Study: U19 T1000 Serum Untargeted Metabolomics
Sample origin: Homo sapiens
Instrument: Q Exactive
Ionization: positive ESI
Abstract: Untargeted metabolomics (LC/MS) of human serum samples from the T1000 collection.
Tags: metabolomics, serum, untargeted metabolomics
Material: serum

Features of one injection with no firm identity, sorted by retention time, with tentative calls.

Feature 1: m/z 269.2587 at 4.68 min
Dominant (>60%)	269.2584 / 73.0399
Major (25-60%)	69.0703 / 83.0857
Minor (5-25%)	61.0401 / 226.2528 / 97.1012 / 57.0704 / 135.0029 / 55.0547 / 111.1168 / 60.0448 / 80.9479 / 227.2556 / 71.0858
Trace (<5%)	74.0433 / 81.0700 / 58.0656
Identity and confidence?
Ion C16H33N2O+, likely [M+H]+ of C16H32N2O; structure open. Confidence 0.80.
Annotated peaks: m/z 55.0547 C4H7+; m/z 57.0704 C4H9+; m/z 58.0656 C3H8N+; m/z 60.0448 C2H6NO+; m/z 69.0703 C5H9+; m/z 71.0858 C5H11+; m/z 73.0399 C2H5N2O+; m/z 81.0700 C6H9+; m/z 83.0857 C6H11+; m/z 97.1012 C7H13+; m/z 111.1168 C8H15+; m/z 226.2528 C15H32N+ loss of HNCO; m/z 269.2584 C16H33N2O+ precursor

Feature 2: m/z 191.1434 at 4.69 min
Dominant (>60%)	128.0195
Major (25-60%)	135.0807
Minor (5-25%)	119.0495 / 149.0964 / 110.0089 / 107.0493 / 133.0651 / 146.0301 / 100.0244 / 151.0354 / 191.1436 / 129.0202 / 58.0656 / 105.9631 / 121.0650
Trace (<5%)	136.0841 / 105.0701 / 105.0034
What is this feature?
Ion formula probably C13H19O+. This spectrum alone may not be enough to confirm it. Some main peaks are unassigned, so the spectrum may be mixed.

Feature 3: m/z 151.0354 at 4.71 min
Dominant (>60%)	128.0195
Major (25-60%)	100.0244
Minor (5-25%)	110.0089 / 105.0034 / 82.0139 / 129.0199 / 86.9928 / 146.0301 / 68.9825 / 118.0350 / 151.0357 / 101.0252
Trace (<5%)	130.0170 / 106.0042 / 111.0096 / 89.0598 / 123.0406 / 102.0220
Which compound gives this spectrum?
Reads as magnesium adduct ion (MgC5H7N2O2+). Confidence 0.79.

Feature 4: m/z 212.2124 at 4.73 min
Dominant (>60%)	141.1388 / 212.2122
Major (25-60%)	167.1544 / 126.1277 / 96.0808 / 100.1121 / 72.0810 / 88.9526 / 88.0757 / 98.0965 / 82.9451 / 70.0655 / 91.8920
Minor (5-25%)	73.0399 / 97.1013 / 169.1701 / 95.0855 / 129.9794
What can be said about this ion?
Ion C12H26N3+, likely [M+H]+ of C12H25N3; structure open. Confidence 0.86.
Annotated peaks: m/z 70.0655 C4H8N+; m/z 72.0810 C4H10N+; m/z 95.0855 C7H11+; m/z 96.0808 C6H10N+; m/z 97.1013 C7H13+; m/z 98.0965 C6H12N+; m/z 100.1121 C6H14N+; m/z 126.1277 C8H16N+ loss of C4H10N2; m/z 141.1388 C8H17N2+ loss of C4H9N; m/z 167.1544 C10H19N2+ loss of C2H7N; m/z 169.1701 C10H21N2+ loss of C2H5N; m/z 212.2122 C12H26N3+ precursor

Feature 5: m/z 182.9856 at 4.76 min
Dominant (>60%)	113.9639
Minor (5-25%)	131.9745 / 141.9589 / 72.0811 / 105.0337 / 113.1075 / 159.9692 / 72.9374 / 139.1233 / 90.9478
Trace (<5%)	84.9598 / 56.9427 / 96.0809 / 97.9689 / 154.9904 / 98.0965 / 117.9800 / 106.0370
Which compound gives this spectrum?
Likely inorganic or metal-containing ion. Confidence 0.80.

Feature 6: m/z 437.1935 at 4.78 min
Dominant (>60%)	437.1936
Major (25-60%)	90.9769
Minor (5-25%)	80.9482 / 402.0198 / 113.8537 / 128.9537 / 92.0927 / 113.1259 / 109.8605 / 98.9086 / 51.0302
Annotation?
Ion formula probably C24H30NaO6+. This scan alone may not settle the call.

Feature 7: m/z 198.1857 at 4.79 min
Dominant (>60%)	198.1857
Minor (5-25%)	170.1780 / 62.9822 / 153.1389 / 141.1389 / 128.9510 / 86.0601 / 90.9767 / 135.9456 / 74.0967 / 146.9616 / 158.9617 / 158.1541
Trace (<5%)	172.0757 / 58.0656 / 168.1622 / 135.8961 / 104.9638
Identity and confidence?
Ion formula probably C12H24NO+. This spectrum alone may not be enough to confirm it. Some main peaks are unassigned, so the spectrum may be mixed.

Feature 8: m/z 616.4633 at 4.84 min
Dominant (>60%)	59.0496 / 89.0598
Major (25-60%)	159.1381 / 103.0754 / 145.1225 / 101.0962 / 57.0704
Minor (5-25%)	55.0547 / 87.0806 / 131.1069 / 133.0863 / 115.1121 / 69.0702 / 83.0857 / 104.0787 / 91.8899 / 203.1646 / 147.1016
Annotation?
[M+NH4]+ of C30H62O11; a weak lead is CCCCCCCCCCOCCOCCOCCOCCOCCOCCOCCOCCOCCOCCO or something close to it. Class: Organooxygen compounds. Confidence 0.51.
Annotated peaks: m/z 55.0547 C4H7+; m/z 57.0704 C4H9+; m/z 59.0496 C3H7O+; m/z 69.0702 C5H9+; m/z 83.0857 C6H11+; m/z 87.0806 C5H11O+; m/z 89.0598 C4H9O2+; m/z 101.0962 C6H13O+; m/z 103.0754 C5H11O2+; m/z 115.1121 C7H15O+; m/z 131.1069 C7H15O2+; m/z 133.0863 C6H13O3+; m/z 145.1225 C8H17O2+; m/z 147.1016 C7H15O3+; m/z 159.1381 C9H19O2+; m/z 203.1646 C11H23O3+

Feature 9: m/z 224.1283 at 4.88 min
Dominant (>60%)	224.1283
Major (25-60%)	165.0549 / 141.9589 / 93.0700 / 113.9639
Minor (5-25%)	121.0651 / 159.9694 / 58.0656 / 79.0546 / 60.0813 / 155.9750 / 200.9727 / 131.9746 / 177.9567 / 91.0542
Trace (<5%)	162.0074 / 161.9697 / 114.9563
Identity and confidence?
Composition C12H18NO3+; not identified further.

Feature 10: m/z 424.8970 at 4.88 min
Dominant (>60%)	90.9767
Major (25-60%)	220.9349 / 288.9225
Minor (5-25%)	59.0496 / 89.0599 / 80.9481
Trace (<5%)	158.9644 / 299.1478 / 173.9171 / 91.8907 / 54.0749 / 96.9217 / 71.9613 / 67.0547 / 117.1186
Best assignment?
By mass alone: 89.0599 C4H9O2+, 59.0496 C3H7O+.

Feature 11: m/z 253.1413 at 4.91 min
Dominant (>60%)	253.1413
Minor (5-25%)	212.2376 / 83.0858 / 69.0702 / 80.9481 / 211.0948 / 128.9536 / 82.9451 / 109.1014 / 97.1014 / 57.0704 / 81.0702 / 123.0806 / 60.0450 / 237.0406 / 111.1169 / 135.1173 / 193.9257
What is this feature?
Ion C12H22NaO4+, likely [M+Na]+ of C12H22O4; structure open. This scan alone may not settle the call. Confidence 0.71.
Annotated peaks: m/z 57.0704 C4H9+; m/z 69.0702 C5H9+; m/z 81.0702 C6H9+; m/z 83.0858 C6H11+; m/z 97.1014 C7H13+; m/z 109.1014 C8H13+; m/z 111.1169 C8H15+; m/z 123.0806 C8H11O+; m/z 135.1173 C10H15+; m/z 211.0948 C9H16NaO4+ loss of C3H6; m/z 253.1413 C12H22NaO4+ precursor

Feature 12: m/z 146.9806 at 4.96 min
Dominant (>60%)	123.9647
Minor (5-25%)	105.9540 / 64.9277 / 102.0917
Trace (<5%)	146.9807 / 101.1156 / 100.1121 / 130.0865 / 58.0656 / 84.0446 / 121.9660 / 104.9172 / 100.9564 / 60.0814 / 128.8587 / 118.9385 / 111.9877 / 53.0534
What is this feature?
Likely inorganic or metal-containing ion. Confidence 0.80.

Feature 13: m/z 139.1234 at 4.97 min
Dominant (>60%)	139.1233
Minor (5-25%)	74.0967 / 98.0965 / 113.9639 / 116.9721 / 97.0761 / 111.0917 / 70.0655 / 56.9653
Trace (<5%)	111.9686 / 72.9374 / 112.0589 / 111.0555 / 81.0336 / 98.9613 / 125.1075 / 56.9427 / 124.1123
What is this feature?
Ion formula probably C8H15N2+. This spectrum alone may not be enough to confirm it. Confidence 0.73.
Annotated peaks: m/z 70.0655 C4H8N+ loss of C4H7N; m/z 74.0967 C4H12N+ loss of C4H3N; m/z 97.0761 C5H9N2+ loss of C3H6; m/z 98.0965 C6H12N+ loss of C2H3N; m/z 111.0917 C6H11N2+ loss of C2H4; m/z 125.1075 C7H13N2+ loss of CH2; m/z 139.1233 C8H15N2+ precursor

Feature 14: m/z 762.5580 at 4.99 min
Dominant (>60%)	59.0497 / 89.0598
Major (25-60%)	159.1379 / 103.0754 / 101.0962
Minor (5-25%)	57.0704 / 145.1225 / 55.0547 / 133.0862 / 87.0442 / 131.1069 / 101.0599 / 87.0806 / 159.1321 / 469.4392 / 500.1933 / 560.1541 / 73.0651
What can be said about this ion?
Ion formula probably C37H80NO14+. Confidence 0.84.
Annotated peaks: m/z 55.0547 C4H7+; m/z 57.0704 C4H9+; m/z 59.0497 C3H7O+; m/z 73.0651 C4H9O+; m/z 87.0442 C4H7O2+; m/z 87.0806 C5H11O+; m/z 89.0598 C4H9O2+; m/z 101.0599 C5H9O2+; m/z 101.0962 C6H13O+; m/z 103.0754 C5H11O2+; m/z 131.1069 C7H15O2+; m/z 133.0862 C6H13O3+; m/z 145.1225 C8H17O2+; m/z 159.1379 C9H19O2+

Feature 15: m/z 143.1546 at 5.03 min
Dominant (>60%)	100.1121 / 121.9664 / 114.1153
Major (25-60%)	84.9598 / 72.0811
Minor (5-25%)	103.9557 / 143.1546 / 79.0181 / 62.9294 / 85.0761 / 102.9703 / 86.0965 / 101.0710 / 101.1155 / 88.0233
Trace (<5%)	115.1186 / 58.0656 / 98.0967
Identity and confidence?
Ion C8H19N2+, likely [M+H]+ of C8H18N2; structure open. Confidence 0.73.
Annotated peaks: m/z 58.0656 C3H8N+ loss of C5H11N; m/z 72.0811 C4H10N+ loss of C4H9N; m/z 85.0761 C4H9N2+ loss of C4H10; m/z 86.0965 C5H12N+ loss of C3H7N; m/z 100.1121 C6H14N+ loss of C2H5N; m/z 143.1546 C8H19N2+ precursor

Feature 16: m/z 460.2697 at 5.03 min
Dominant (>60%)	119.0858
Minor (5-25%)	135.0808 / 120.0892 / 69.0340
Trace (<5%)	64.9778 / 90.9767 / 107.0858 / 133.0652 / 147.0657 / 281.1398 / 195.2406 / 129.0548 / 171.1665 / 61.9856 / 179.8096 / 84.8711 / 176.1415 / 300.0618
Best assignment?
Ion formula probably C26H38NO6+. This scan alone may not settle the call. Confidence 0.88.
Annotated peaks: m/z 69.0340 C4H5O+; m/z 107.0858 C8H11+; m/z 119.0858 C9H11+; m/z 135.0808 C9H11O+

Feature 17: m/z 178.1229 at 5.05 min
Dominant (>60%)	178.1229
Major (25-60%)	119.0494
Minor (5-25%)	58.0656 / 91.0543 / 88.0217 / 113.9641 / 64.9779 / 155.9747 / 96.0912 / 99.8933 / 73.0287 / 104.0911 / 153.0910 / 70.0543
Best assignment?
Composition C11H16NO+; not identified further. This scan alone may not settle the call. Confidence 0.98.
Annotated peaks: m/z 58.0656 C3H8N+; m/z 91.0543 C7H7+ loss of C4H9NO; m/z 119.0494 C8H7O+ loss of C3H9N; m/z 178.1229 C11H16NO+ precursor
Structure candidates for C11H16NO [M]+, most likely first: trimethyl(phenacyl)azanium, C[N+](C)(C)CC(=O)c1ccccc1 (23%); (2-formylphenyl)methyl-trimethylazanium, C[N+](C)(C)Cc1ccccc1C=O (18%); (3-formylphenyl)methyl-trimethylazanium, C[N+](C)(C)Cc1cccc(C=O)c1 (12%); [(E)-2-(4-hydroxyphenyl)ethenyl]-trimethylazanium, C[N+](C)(C)C=Cc1ccc(O)cc1 (11%); (4-formylphenyl)methyl-trimethylazanium, C[N+](C)(C)Cc1ccc(C=O)cc1 (4%); none of these (32%)

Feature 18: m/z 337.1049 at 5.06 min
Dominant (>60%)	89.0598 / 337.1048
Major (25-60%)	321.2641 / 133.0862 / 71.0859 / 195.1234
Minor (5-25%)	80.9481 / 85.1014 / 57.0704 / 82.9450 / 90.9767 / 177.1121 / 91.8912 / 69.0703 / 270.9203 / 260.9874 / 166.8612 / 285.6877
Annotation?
Ion formula probably C18H18NaO5+. This ion alone may not settle the call. Confidence 0.82.
Annotated peaks: m/z 57.0704 C4H9+; m/z 69.0703 C5H9+; m/z 71.0859 C5H11+; m/z 85.1014 C6H13+; m/z 337.1048 C18H18NaO5+ precursor

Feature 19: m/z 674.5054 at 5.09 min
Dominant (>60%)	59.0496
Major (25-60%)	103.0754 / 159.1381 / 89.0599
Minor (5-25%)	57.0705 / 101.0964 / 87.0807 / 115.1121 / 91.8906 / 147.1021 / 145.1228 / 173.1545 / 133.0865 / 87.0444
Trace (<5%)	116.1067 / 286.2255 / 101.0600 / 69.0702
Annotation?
Ion C33H72NO12+, likely [M+NH4]+ of C33H68O12; structure open. Confidence 0.89.
Annotated peaks: m/z 57.0705 C4H9+; m/z 59.0496 C3H7O+; m/z 87.0444 C4H7O2+; m/z 87.0807 C5H11O+; m/z 89.0599 C4H9O2+; m/z 101.0964 C6H13O+; m/z 103.0754 C5H11O2+; m/z 115.1121 C7H15O+; m/z 133.0865 C6H13O3+; m/z 145.1228 C8H17O2+; m/z 147.1021 C7H15O3+; m/z 159.1381 C9H19O2+; m/z 173.1545 C10H21O2+

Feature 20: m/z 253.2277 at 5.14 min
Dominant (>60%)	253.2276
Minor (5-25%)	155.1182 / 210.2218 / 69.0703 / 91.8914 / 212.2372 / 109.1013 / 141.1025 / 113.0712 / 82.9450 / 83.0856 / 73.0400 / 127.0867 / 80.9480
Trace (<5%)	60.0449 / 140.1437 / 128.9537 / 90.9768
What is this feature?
Ion formula probably C15H29N2O+. This scan alone may not settle the call. Confidence 0.78.
Annotated peaks: m/z 60.0449 C2H6NO+; m/z 69.0703 C5H9+; m/z 73.0400 C2H5N2O+; m/z 83.0856 C6H11+; m/z 109.1013 C8H13+; m/z 113.0712 C5H9N2O+; m/z 127.0867 C6H11N2O+; m/z 140.1437 C9H18N+; m/z 141.1025 C7H13N2O+; m/z 155.1182 C8H15N2O+ loss of C7H14; m/z 210.2218 C14H28N+ loss of HNCO; m/z 253.2276 C15H29N2O+ precursor

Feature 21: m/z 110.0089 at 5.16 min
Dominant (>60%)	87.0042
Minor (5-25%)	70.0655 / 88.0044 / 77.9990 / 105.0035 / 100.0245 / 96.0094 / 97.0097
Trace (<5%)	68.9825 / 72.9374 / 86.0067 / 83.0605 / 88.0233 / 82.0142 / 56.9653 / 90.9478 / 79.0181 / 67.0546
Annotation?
Reads as magnesium adduct ion (MgC3H4NO2+). Confidence 0.94.

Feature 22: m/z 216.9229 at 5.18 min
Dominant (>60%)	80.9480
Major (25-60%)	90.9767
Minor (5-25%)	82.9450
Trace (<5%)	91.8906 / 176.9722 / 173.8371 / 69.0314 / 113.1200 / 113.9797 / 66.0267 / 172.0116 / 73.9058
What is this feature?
Reads as salt cluster ion (C2O2ClF3Na3+). Confidence 0.97.

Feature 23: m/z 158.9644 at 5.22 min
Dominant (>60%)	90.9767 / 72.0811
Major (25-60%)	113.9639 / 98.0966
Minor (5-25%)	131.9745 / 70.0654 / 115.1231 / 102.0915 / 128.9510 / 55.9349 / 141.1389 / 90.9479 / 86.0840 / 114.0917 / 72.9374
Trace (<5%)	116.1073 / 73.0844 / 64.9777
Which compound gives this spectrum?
Likely inorganic or metal-containing ion. This scan alone may not settle the call. Confidence 0.78.

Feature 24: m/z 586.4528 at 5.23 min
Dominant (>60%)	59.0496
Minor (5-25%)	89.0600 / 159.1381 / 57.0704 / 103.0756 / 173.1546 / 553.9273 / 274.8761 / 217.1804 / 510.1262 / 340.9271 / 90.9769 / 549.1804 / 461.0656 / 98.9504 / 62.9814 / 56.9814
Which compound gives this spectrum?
Ion C29H64NO10+, likely [M+NH4]+ of C29H60O10; structure open. Class: Organooxygen compounds. Confidence 0.85.
Annotated peaks: m/z 57.0704 C4H9+; m/z 59.0496 C3H7O+; m/z 89.0600 C4H9O2+; m/z 103.0756 C5H11O2+; m/z 159.1381 C9H19O2+; m/z 173.1546 C10H21O2+; m/z 217.1804 C12H25O3+

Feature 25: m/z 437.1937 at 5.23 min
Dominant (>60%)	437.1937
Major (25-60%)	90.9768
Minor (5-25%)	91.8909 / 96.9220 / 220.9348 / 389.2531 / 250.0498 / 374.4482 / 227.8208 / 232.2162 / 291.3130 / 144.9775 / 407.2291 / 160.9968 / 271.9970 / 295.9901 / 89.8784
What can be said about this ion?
Ion formula probably C24H30NaO6+. This scan alone may not settle the call.
